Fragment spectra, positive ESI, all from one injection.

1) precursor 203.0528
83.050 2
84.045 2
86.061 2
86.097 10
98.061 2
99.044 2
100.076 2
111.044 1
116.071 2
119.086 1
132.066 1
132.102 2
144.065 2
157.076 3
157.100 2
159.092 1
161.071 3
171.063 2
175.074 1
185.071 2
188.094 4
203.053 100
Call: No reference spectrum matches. No formula scored well. Small ions: 98.061 C5H8NO+, 84.045 C4H6NO+. Commonly read as 84.045 (glutamate or glutamine fragment), though other structures fit. Retention 43 s.

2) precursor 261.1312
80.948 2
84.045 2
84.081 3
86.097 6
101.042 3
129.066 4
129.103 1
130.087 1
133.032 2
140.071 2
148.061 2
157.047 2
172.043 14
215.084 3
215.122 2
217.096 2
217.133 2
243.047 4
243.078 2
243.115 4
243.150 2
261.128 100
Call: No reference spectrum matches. No formula scored well. Small ions: 140.071 C7H10NO2+, 130.087 C6H12NO2+, 129.103 C6H13N2O+, 129.066 C5H9N2O2+, 86.097 C5H12N+, 84.081 C5H10N+. Commonly read as 86.097 (leucine or isoleucine immonium), 84.081 (lysine or pipecolate immonium), though other structures fit. Retention 43 s.

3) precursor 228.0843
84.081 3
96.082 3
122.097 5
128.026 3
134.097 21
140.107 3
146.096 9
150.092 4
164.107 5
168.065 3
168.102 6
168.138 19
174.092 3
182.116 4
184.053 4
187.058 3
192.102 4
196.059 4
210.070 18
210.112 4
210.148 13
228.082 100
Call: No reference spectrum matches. No formula scored well. Neutral losses: CH4O to 196.059. Small ions: 84.081 C5H10N+. Retention 45 s.

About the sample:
Source given for the study: environmental samples
Mass spectrometer: Q Exactive
Study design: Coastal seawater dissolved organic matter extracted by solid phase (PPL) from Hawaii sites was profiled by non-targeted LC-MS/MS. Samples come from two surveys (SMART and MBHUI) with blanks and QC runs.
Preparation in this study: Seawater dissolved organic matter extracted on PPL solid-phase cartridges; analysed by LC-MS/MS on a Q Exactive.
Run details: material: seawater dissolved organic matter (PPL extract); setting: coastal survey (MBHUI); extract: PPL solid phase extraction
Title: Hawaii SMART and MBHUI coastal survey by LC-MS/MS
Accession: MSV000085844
